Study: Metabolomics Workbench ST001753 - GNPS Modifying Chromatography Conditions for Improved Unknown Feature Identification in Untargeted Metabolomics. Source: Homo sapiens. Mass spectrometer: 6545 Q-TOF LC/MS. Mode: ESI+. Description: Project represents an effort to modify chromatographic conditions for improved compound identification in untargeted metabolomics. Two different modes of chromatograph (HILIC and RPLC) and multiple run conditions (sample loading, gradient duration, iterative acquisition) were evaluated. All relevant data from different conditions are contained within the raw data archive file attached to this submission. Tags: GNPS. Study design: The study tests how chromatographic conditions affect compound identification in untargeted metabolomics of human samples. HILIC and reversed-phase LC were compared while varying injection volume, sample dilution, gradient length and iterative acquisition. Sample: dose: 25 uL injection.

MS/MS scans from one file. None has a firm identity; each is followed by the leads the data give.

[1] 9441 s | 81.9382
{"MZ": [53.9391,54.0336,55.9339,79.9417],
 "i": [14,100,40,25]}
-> Reads as inorganic or metal-containing ion.

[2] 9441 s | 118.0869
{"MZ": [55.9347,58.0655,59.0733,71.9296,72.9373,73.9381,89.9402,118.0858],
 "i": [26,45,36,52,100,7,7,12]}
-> Tentative composition C5H12NO2+. Much of the strong signal is not assigned to this ion.

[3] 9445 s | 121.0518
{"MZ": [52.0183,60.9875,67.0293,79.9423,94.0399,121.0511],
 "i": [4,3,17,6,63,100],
 "annotation": ["C3H2N+ (loss of C2H3N3)","","C3H3N2+ (loss of C2H2N2)","","C4H4N3+ (loss of HCN)","C5H5N4+ (precursor)"]}
-> [M+H]+ of C5H4N4, probably Purine, c1ncc2nc[nH]c2n1. Class: Diazines.
Possible structures for C5H4N4 [M+H]+ (probability): Purine, c1ncc2nc[nH]c2n1 0.80 | 4-aminopyrimidine-5-carbonitrile, N#Cc1cncnc1N 0.04 | 1H-pyrrolo[2,3-d]imidazol-5-imine, N=C1C=c2[nH]cnc2=N1 0.03 | none of these 0.13

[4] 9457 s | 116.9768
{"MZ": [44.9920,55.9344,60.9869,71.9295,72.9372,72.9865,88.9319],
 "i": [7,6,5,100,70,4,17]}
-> Reads as inorganic or metal-containing ion.

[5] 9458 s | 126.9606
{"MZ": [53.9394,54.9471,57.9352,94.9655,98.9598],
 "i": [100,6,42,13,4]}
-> Reads as inorganic or metal-containing ion.

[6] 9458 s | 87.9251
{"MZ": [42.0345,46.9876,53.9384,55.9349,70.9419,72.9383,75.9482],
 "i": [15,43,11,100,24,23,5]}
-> Reads as inorganic or metal-containing ion.

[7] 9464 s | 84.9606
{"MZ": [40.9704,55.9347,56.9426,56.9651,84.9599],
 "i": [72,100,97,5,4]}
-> Reads as inorganic or metal-containing ion.

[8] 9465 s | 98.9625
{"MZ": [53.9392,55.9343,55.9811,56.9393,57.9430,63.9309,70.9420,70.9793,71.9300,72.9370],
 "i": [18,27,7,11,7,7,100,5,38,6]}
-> Reads as inorganic or metal-containing ion.

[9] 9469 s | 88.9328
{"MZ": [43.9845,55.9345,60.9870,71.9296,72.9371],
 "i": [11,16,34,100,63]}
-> Reads as inorganic or metal-containing ion.

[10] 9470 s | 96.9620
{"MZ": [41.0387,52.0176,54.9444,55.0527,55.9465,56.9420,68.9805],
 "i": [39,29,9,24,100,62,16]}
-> Reads as inorganic or metal-containing ion.

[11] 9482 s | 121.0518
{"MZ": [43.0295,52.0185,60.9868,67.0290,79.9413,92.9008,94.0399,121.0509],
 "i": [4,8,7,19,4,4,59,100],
 "annotation": ["","C3H2N+ (loss of C2H3N3)","","C3H3N2+ (loss of C2H2N2)","","","C4H4N3+ (loss of HCN)","C5H5N4+ (precursor)"]}
-> [M+H]+ of C5H4N4, probably Purine, c1ncc2nc[nH]c2n1. Class: Diazines.
Possible structures for C5H4N4 [M+H]+ (probability): Purine, c1ncc2nc[nH]c2n1 0.80 | 4-aminopyrimidine-5-carbonitrile, N#Cc1cncnc1N 0.04 | 1H-pyrrolo[2,3-d]imidazol-5-imine, N=C1C=c2[nH]cnc2=N1 0.03 | none of these 0.13

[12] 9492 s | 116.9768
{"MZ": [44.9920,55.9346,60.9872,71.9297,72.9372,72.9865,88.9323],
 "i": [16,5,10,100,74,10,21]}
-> Reads as inorganic or metal-containing ion.

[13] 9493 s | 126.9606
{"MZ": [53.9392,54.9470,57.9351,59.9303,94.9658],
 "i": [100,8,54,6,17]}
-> Reads as inorganic or metal-containing ion.

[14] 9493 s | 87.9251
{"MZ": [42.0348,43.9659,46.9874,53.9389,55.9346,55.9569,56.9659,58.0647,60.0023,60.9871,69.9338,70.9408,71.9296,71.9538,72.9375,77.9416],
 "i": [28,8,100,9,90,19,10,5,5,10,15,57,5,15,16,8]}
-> Reads as inorganic or metal-containing ion.

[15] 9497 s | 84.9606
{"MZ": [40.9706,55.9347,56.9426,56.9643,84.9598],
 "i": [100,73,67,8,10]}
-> Reads as inorganic or metal-containing ion.
